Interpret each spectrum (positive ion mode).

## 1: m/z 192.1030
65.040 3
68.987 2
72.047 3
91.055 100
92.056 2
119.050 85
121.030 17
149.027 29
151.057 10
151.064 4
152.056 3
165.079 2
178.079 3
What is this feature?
Ion formula probably C11H14NO2+. (p = 0.69). RT = 6.5 min.
Peaks: 121.030 C7H5O2+ (loss of C4H9N); 119.050 C8H7O+ (loss of C3H7NO); 91.055 C7H7+

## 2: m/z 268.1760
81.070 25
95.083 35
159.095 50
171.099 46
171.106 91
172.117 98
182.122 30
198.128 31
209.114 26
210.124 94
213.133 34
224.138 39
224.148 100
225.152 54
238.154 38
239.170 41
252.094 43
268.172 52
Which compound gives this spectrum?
Ion formula probably C11H26NO6+. This spectrum alone may not be enough to confirm it. RT = 8.3 min

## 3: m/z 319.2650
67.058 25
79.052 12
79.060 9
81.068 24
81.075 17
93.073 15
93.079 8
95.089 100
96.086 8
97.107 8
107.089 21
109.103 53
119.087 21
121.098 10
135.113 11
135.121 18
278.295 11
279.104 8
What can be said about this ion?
Ion formula probably C21H35O2+. Much of the strong signal is not assigned to this ion. RT = 12.1 min

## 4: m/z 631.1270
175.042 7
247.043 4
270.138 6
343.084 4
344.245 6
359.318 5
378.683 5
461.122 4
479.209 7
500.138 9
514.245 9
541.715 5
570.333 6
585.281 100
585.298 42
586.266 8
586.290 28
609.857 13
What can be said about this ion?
Ion formula probably C27H28NaO16+. RT = 4.4 min

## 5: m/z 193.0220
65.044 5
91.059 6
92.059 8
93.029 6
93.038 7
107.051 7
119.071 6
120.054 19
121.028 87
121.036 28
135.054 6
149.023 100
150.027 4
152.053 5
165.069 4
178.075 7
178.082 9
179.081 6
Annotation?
Reads as calcium adduct ion (CaC5H13O3S+). (p = 0.51). RT = 6.5 min

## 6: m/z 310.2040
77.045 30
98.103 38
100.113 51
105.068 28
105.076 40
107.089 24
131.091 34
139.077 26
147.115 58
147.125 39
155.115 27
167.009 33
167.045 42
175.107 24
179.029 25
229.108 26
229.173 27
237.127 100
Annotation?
Ion formula probably C17H28NO4+. A better scan would help confirm this. RT = 7.3 min

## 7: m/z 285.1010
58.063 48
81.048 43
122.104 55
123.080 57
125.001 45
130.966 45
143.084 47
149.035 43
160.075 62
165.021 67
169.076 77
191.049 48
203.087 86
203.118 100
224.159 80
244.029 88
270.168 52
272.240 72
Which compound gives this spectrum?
Tentatively Psilocybine, CN(C)CCc1c[nH]c2cccc(OP(=O)(O)O)c12 (C12H17N2O4P, [M+H]+). RT = 4.6 min

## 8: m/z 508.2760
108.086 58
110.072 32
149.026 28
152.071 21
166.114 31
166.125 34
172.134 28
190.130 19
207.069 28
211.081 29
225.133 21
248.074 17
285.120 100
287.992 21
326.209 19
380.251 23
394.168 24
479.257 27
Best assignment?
Ion formula probably C24H38N5O7+. This spectrum alone may not be enough to confirm it. (p = 0.54). RT = 4.3 min.
Peaks: 394.168 C17H24N5O6+; 285.120 C11H17N4O5+; 190.130 C6H16N5O2+; 172.134 C9H18NO2+; 152.071 C8H10NO2+; 110.072 C5H8N3+

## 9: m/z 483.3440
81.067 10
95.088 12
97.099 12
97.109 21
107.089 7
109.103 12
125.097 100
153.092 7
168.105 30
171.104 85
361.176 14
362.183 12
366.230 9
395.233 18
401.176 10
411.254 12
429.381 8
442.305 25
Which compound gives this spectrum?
Ion formula probably C26H47N2O6+. This spectrum alone may not be enough to confirm it. (p = 0.52). RT = 11.9 min.
Ranked candidates for C26H43NO6 [M+NH4]+: glycohyocholic acid, CC(CCC(=O)NCC(=O)O)C1CCC2C3C(O)C(O)C4CC(O)CCC4(C)C3CCC12C 0.07; CC(CCC(=O)NCC(=O)O)C1CCC2C3(O)CCC4CC(O)CCC4(C)C3CC(O)C12C 0.03; glycocholic acid, CC(CCC(=O)NCC(=O)O)C1CCC2C3C(O)CC4CC(O)CCC4(C)C3CC(O)C12C 0.03; not listed 0.87
Peaks: 366.230 C20H32NO5+; 153.092 C9H13O2+; 125.097 C8H13O+

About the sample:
Run type: blank
Title: CoverCrop RootExudates LCMS/MS DDA
Tags: cover crops
Repository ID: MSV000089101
